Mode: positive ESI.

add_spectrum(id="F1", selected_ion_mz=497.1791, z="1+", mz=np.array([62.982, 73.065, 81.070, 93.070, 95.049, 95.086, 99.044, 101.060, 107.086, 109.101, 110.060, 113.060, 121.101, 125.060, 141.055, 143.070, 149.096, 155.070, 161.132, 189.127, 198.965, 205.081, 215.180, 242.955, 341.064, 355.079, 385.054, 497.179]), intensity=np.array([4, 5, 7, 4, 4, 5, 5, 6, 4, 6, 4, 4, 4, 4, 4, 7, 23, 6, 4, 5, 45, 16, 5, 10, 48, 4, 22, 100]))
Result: Fragments with one fitting formula: 149.096 C10H13O+, 143.070 C7H11O3+, 109.101 C8H13+, 101.060 C5H9O2+, 81.070 C6H9+. RT 4.9 min.

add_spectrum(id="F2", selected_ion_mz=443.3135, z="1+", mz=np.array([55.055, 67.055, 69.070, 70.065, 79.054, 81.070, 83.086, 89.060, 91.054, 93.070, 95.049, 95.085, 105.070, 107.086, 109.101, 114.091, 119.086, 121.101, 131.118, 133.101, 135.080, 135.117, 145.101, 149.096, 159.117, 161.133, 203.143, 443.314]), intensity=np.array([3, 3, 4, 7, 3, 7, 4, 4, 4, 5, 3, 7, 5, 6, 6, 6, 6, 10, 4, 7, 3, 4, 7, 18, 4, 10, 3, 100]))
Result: Tentative formulas, best first: C23H43N2O6+ (100% of fragment height). Fragments with one fitting formula: 161.133 C12H17+, 149.096 C10H13O+, 121.101 C9H13+, 95.085 C7H11+, 81.070 C6H9+. RT 4.9 min.

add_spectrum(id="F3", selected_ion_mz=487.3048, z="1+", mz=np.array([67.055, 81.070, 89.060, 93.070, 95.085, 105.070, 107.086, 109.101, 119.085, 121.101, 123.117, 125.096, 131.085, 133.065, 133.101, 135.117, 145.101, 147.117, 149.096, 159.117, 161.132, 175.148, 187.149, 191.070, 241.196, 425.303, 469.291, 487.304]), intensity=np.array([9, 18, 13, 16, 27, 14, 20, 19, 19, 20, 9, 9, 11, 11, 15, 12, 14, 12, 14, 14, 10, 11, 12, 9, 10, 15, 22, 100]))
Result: Main product ions: 121.101 C9H13+, 107.086 C8H11+, 95.085 C7H11+. Best ion formula, uncertain: C29H43O6+. RT 4.9 min.

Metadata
Source: Homo sapiens
Instrument: Q Exactive
Study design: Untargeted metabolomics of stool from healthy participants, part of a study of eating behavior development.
Method: C18 RP-UHPLC, Q Exactive, positive mode
Extract: ethanol-water (9:1)
Clinical group: healthy
Material: stool
Dataset: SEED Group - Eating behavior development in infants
Tags: Metabolomics
